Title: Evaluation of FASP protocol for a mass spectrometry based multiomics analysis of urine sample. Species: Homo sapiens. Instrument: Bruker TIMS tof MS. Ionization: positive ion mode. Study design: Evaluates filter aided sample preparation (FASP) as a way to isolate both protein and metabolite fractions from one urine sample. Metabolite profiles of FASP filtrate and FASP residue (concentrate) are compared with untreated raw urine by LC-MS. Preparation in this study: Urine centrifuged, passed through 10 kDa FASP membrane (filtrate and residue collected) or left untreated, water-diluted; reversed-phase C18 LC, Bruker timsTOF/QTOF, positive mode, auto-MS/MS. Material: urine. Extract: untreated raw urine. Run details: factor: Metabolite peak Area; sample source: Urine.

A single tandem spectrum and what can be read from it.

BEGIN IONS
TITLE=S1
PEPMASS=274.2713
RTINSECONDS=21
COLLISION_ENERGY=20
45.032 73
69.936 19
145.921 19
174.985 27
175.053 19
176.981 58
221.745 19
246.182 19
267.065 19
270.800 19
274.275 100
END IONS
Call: Ion formula probably C16H36NO2+. This ion alone may not settle the call. Much of the strong signal is not assigned to this ion.
